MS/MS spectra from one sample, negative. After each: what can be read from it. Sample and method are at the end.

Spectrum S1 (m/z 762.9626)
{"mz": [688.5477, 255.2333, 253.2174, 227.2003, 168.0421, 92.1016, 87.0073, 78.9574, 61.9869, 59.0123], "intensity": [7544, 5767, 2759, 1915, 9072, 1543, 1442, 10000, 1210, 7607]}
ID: Likely multiply charged ion. Another ion of the same compound would help confirm this. The spectrum may be mixed. Retention time: 3.2 min. CE 32.5.

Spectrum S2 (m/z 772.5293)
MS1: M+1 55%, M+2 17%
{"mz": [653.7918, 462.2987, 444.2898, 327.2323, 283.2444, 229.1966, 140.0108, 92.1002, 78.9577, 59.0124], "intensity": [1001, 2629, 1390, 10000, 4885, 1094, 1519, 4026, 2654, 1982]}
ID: Likely formula C45H76NO7P ([M-H]-, ion C45H75NO7P-). Retention time: 3.3 min. CE 32.5.

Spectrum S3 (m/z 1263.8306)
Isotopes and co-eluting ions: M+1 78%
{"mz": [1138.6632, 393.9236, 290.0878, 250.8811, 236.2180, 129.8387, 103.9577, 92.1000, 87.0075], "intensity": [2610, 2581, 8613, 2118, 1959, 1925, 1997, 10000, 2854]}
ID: Tentative composition C65H119N2O21-. Much of the strong signal is not assigned to this ion. Retention time: 3.3 min. CE 32.5.

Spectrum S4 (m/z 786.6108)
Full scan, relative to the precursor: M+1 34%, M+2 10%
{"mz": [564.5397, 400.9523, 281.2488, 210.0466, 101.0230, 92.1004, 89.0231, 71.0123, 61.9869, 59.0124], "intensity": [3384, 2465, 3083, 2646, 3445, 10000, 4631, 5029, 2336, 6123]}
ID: Tentative composition C44H84NO10-. Retention time: 3.3 min. CE 32.5.

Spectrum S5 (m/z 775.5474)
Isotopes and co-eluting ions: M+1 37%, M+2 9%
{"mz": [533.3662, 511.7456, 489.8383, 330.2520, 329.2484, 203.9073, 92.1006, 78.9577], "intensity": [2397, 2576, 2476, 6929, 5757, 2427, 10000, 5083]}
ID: Composition C45H77NO7P-; not identified further. The selected precursor is its M+1 isotope peak. Retention time: 3.3 min. CE 32.5.

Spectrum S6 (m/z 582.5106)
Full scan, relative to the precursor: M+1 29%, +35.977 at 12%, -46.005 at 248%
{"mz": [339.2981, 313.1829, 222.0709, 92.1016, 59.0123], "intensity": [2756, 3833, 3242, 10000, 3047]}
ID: Tentative composition C35H68NO5-. Much of the strong signal is not assigned to this ion. Retention time: 3.3 min. CE 32.5.

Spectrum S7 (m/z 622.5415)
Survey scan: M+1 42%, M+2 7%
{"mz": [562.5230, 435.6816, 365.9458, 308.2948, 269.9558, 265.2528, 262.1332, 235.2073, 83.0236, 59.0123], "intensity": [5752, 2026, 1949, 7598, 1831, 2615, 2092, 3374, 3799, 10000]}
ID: Tentative composition C38H72NO5-. A better scan would help confirm this. Retention time: 3.3 min. CE 32.5.

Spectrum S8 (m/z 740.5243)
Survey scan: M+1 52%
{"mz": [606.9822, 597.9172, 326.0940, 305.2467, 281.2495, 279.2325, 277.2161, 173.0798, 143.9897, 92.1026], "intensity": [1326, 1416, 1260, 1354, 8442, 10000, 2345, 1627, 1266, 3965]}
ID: A weak lead: PE 36:3, C41H76NO8P, [M-H]-. Retention time: 3.4 min. CE 32.5.

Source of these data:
Source: Homo sapiens
MS platform: Thermo Q Exactive Orbitrap
Strain: A375
Material: melanoma cells
Method: negative ion mode, C18 reversed phase
Extract: methanol
Sample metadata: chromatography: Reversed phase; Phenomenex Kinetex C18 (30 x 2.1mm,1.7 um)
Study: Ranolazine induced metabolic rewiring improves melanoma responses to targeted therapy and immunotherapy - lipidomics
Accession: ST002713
